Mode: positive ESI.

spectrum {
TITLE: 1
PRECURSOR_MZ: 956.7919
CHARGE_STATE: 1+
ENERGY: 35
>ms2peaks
109.101 ... 15 "C8H13+"
121.101 ... 14 "C9H13+"
261.222 ... 16 "C18H29O+"
277.217 ... 38 "C18H29O2+"
597.488 ... 18 "C39H65O4+"
599.505 ... 84 "C39H67O4+"
611.469 ... 21 "C39H63O5+"
613.484 ... 100 "C39H65O5+"
615.499 ... 19 "C39H67O5+"
877.728 ... 18 "C57H97O6+"
}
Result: C59H106NO8+; most likely C59H102O8 as [M+NH4]+. No structure assigned. Observed at 9.7 min.

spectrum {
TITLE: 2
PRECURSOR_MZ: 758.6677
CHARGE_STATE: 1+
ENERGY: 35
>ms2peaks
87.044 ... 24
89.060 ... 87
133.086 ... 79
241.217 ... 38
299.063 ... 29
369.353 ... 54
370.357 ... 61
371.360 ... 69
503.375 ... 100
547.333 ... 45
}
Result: Fragments with one fitting formula: 89.060 C4H9O2+, 87.044 C4H7O2+. Observed at 9.7 min.

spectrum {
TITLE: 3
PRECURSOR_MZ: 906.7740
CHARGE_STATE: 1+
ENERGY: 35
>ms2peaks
95.086 ... 16 "C7H11+"
109.101 ... 14 "C8H13+"
277.217 ... 20 "C18H29O2+"
491.374 ... 51 "C30H51O5+"
575.504 ... 18 "C37H67O4+"
577.519 ... 91 "C37H69O4+"
589.483 ... 58 "C37H65O5+"
591.499 ... 18 "C37H67O5+"
615.499 ... 100
747.615 ... 98 "C46H83O7+"
}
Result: Ion formula probably C55H104NO8+. Observed at 9.7 min.

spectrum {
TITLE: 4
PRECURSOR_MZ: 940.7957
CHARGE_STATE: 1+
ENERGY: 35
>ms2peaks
95.086 ... 16 "C7H11+"
109.101 ... 10 "C8H13+"
121.101 ... 10 "C9H13+"
243.211 ... 14 "C18H27+"
261.222 ... 28 "C18H29O+"
337.274 ... 9 "C21H37O3+"
577.520 ... 10 "C37H69O4+"
597.489 ... 100 "C39H65O4+"
599.505 ... 49 "C39H67O4+"
877.729 ... 83 "C57H97O6+"
}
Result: Ion formula probably C59H106NO7+. Observed at 9.7 min.

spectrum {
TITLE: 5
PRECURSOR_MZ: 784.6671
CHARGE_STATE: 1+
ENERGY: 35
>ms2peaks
95.086 ... 11 "C7H11+"
97.101 ... 17 "C7H13+"
125.096 ... 19 "C8H13O+"
171.102 ... 10 "C9H15O3+"
189.112 ... 15 "C9H17O4+"
227.128 ... 100 "C12H19O4+"
483.369 ... 93 "C28H51O6+"
511.400 ... 88 "C30H55O6+"
579.535 ... 74 "C37H71O4+"
749.630 ... 53 "C46H85O7+"
}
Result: Ion formula probably C46H90NO8+. Observed at 9.7 min.

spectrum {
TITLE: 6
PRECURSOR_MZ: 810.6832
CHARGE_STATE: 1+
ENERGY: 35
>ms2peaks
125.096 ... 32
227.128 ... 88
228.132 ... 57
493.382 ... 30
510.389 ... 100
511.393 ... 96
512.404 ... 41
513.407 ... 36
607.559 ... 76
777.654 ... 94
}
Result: Ion formula probably C48H92NO8+. Observed at 9.8 min.

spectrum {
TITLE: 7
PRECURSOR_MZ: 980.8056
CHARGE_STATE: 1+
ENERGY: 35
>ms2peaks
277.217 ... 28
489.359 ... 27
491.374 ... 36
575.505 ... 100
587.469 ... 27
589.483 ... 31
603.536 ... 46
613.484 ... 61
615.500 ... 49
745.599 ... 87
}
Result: Unknown. Observed at 9.7 min.

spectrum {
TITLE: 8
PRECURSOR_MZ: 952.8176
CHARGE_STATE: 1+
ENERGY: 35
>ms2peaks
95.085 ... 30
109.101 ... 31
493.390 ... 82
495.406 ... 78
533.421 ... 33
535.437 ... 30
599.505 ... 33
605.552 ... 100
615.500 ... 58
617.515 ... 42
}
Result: Fragments with one fitting formula: 109.101 C8H13+, 95.085 C7H11+. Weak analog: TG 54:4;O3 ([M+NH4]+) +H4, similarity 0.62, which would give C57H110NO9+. Observed at 9.7 min.

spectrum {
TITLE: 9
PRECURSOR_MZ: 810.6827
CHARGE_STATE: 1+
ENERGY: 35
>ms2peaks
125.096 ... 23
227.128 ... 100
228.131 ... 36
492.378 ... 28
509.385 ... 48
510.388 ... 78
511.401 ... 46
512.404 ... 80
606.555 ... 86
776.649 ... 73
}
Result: C48H92NO8+; most likely C48H88O8 as [M+NH4]+. No structure assigned. Observed at 9.6 min.

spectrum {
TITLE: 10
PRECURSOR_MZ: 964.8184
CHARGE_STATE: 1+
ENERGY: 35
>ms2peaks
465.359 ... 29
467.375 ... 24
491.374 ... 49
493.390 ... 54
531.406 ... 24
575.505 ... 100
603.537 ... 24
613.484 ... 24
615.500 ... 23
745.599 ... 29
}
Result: No annotation. Observed at 9.7 min.

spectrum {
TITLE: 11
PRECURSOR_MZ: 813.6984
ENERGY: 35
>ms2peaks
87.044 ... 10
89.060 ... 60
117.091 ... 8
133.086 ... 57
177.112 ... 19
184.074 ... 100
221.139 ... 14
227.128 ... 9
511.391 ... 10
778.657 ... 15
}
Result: Fragments with one fitting formula: 117.091 C6H13O2+, 89.060 C4H9O2+, 87.044 C4H7O2+. The spectrum may be mixed. Observed at 9.8 min.

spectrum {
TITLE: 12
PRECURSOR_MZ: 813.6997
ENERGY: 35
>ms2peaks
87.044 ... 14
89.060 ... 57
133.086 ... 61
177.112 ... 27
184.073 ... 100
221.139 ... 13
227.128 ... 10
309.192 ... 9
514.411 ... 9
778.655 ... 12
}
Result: Fragments with one fitting formula: 89.060 C4H9O2+, 87.044 C4H7O2+. Observed at 9.7 min.

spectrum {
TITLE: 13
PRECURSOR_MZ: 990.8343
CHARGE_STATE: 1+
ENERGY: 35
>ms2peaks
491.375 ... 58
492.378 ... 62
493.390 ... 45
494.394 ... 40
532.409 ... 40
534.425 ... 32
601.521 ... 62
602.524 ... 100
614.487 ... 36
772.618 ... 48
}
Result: Ion formula probably C60H112NO9+. Observed at 9.7 min.

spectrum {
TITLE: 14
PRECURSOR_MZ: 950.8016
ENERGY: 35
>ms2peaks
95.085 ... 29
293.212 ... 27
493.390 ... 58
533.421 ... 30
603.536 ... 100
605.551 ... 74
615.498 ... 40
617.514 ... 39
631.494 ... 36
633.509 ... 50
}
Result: Fragments with one fitting formula: 95.085 C7H11+. Observed at 9.7 min.

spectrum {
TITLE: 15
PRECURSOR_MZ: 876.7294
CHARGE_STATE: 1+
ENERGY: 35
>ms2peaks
95.085 ... 25 "C7H11+"
109.101 ... 17 "C8H13+"
135.117 ... 17 "C10H15+"
259.206 ... 24 "C18H27O+"
275.201 ... 34 "C18H27O2+"
547.474 ... 19 "C35H63O4+"
549.489 ... 100 "C35H65O4+"
571.473 ... 17 "C37H63O4+"
585.452 ... 19
825.699 ... 19
}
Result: Ion formula probably C53H98NO8+. Observed at 9.7 min.

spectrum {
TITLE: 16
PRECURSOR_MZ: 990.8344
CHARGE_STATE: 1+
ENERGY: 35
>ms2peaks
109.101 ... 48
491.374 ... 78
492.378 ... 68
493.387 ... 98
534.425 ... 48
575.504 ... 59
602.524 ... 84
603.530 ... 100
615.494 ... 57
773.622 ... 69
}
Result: Ion formula probably C60H112NO9+. A better scan would help confirm this. Observed at 9.8 min.

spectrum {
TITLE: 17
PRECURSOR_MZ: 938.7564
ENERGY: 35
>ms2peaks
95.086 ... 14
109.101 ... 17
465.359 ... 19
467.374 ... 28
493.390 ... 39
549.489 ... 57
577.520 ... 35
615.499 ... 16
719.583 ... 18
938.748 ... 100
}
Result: Fragments with one fitting formula: 109.101 C8H13+, 95.086 C7H11+. The spectrum may be mixed. Observed at 9.7 min.

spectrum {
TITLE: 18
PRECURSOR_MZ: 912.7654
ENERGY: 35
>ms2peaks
93.070 ... 9 "C7H9+"
95.086 ... 12 "C7H11+"
109.101 ... 8 "C8H13+"
121.101 ... 9 "C9H13+"
261.222 ... 20 "C18H29O+"
337.275 ... 8 "C21H37O3+"
523.453 ... 8 "C36H59O2+"
597.489 ... 68 "C39H65O4+"
599.505 ... 26 "C39H67O4+"
877.730 ... 100 "C57H97O6+"
}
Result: Ion formula probably C57H102NO7+. Observed at 9.7 min.

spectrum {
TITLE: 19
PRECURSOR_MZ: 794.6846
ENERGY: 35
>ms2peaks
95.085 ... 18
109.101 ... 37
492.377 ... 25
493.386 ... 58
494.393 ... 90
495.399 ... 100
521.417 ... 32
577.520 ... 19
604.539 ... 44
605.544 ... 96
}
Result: Ion formula probably C48H92NO7+. Observed at 9.7 min.

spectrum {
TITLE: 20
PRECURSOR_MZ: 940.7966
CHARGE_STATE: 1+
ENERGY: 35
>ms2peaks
95.085 ... 16 "C7H11+"
109.101 ... 8 "C8H13+"
121.101 ... 9 "C9H13+"
243.211 ... 13 "C18H27+"
261.222 ... 19 "C18H29O+"
595.474 ... 10 "C39H63O4+"
597.489 ... 100 "C39H65O4+"
599.505 ... 63 "C39H67O4+"
859.719 ... 13 "C57H95O5+"
877.730 ... 81 "C57H97O6+"
}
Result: Ion formula probably C59H106NO7+. Observed at 9.8 min.

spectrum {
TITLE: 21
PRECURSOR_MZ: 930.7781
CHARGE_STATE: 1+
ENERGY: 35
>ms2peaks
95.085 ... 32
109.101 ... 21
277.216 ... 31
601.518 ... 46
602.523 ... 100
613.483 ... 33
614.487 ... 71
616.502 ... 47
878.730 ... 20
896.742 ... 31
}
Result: Ion formula probably C57H104NO8+. Observed at 9.7 min.

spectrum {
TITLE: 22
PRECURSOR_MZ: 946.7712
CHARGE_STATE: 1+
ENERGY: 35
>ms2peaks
95.086 ... 37 "C7H11+"
339.290 ... 25 "C21H39O3+"
491.375 ... 29 "C30H51O5+"
493.390 ... 30 "C30H53O5+"
577.520 ... 46 "C37H69O4+"
601.520 ... 100 "C39H69O4+"
603.535 ... 38 "C39H71O4+"
613.483 ... 28 "C39H65O5+"
629.478 ... 38 "C39H65O6+"
647.488 ... 27 "C39H67O7+"
}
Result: Ion formula probably C57H104NO9+. Observed at 9.6 min.

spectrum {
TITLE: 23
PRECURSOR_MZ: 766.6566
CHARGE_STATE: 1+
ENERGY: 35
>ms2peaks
95.085 ... 10 "C7H11+"
109.101 ... 19 "C8H13+"
155.107 ... 6 "C9H15O2+"
465.358 ... 6 "C28H49O5+"
467.374 ... 72 "C28H51O5+"
493.390 ... 100 "C30H53O5+"
509.385 ... 6 "C30H53O6+"
577.520 ... 58 "C37H69O4+"
589.557 ... 6 "C39H73O3+"
605.551 ... 19 "C39H73O4+"
}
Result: Ion formula probably C46H88NO7+. Observed at 9.6 min.

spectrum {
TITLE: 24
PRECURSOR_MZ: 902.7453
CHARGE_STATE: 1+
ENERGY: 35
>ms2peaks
95.086 ... 30 "C7H11+"
121.101 ... 26 "C9H13+"
259.206 ... 30 "C18H27O+"
275.201 ... 35 "C18H27O2+"
573.489 ... 30 "C37H65O4+"
575.505 ... 100 "C37H67O4+"
587.469 ... 22 "C37H63O5+"
611.469 ... 22
613.485 ... 25 "C39H65O5+"
851.715 ... 27
}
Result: Ion formula probably C55H100NO8+. Observed at 9.8 min.

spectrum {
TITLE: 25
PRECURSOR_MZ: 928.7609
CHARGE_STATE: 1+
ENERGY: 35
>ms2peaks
95.085 ... 33 "C7H11+"
277.216 ... 28 "C18H29O2+"
293.211 ... 31 "C18H29O3+"
597.489 ... 50 "C39H65O4+"
599.505 ... 100 "C39H67O4+"
601.521 ... 21 "C39H69O4+"
613.484 ... 72 "C39H65O5+"
629.478 ... 28 "C39H65O6+"
631.495 ... 25 "C39H67O6+"
877.728 ... 56
}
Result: C57H102NO8+; most likely C57H98O8 as [M+NH4]+. No structure assigned. Observed at 9.7 min.

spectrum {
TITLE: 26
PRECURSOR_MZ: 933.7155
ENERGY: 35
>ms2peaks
277.217 ... 11 "C18H29O2+"
491.374 ... 14 "C30H51O5+"
492.379 ... 15
604.538 ... 23
615.499 ... 24
616.503 ... 45
774.634 ... 27
845.627 ... 100 "C52H86NaO7+"
915.706 ... 35 "C57H96NaO7+"
933.717 ... 85 "precursor"
}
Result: Ion formula probably C57H98NaO8+. The spectrum may be mixed. Observed at 9.7 min.

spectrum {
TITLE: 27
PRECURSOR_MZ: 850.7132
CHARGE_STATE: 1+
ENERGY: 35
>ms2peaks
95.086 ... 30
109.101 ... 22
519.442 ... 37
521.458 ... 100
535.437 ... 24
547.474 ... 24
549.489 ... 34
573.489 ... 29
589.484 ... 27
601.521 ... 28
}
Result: Fragments with one fitting formula: 109.101 C8H13+, 95.086 C7H11+. Observed at 9.7 min.

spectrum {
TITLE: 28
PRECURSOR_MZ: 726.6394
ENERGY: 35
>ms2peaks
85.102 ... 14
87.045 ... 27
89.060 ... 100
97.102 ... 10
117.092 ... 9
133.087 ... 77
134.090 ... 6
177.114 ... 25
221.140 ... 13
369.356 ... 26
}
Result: Fragments with one fitting formula: 97.102 C7H13+, 89.060 C4H9O2+, 87.045 C4H7O2+, 85.102 C6H13+. The spectrum may be mixed. Observed at 9.7 min.

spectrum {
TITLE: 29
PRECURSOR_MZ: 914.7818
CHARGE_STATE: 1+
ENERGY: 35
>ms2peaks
95.086 ... 19 "C7H11+"
243.211 ... 17 "C18H27+"
261.222 ... 47 "C18H29O+"
571.473 ... 74 "C37H63O4+"
573.489 ... 88 "C37H65O4+"
597.489 ... 100 "C39H65O4+"
599.499 ... 18
833.705 ... 18 "C55H93O5+"
851.713 ... 98 "C55H95O6+"
879.735 ... 42
}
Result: C57H104NO7+; most likely C57H100O7 as [M+NH4]+. No structure assigned. Likely class: Glycerolipids. Observed at 9.7 min.

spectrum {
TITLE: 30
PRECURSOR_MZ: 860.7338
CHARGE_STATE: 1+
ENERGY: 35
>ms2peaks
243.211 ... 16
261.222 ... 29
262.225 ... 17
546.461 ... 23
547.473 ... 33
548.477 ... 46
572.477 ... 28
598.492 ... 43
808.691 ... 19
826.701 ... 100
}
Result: No annotation. Observed at 9.7 min.

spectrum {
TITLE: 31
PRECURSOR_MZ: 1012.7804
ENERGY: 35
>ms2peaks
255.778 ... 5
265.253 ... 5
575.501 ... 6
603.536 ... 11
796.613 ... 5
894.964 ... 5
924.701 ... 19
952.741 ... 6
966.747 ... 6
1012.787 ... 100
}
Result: No annotation. Observed at 9.7 min.

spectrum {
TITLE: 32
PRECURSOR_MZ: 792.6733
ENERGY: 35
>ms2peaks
89.060 ... 6
95.086 ... 7 "C7H11+"
109.101 ... 18 "C8H13+"
133.086 ... 6
491.375 ... 41 "C30H51O5+"
493.390 ... 100 "C30H53O5+"
495.406 ... 23 "C30H55O5+"
519.405 ... 21 "C32H55O5+"
577.520 ... 7 "C37H69O4+"
603.536 ... 55 "C39H71O4+"
}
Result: Ion formula probably C48H90NO7+. Observed at 9.7 min.

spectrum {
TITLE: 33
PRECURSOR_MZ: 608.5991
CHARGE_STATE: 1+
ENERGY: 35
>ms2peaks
89.060 ... 7
224.238 ... 7 "C15H30N+"
236.238 ... 100 "C16H30N+"
238.253 ... 9 "C16H32N+"
250.253 ... 100 "C17H32N+"
254.248 ... 12 "C16H32NO+"
264.269 ... 26 "C18H34N+"
268.264 ... 10 "C17H34NO+"
572.578 ... 10 "C39H74NO+"
590.588 ... 60 "C39H76NO2+"
}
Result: C39H78NO3+; most likely C39H77NO3 as [M+H]+. No structure assigned. Observed at 9.7 min.

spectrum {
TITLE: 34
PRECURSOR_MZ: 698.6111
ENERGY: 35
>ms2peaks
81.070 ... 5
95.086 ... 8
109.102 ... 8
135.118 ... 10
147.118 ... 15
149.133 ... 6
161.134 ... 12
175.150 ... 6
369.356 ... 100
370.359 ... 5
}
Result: Ion formula probably C45H80NO4+. A better scan would help confirm this. Some main peaks are unassigned, so the spectrum may be mixed. Observed at 9.7 min.

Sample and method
Organism or sample type: Homo sapiens
Acquired on: Obitrap ID-X Tribrid
Study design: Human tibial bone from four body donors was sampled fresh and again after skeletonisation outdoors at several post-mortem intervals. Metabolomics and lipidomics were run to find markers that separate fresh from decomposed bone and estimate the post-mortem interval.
This injection: method: reversed-phase C18, positive ESI, lipidomics; clinical group: deceased body donor; material: tibial bone; time: 2-10 days (fresh, pre-placement); decomposition stage: Fresh
Title: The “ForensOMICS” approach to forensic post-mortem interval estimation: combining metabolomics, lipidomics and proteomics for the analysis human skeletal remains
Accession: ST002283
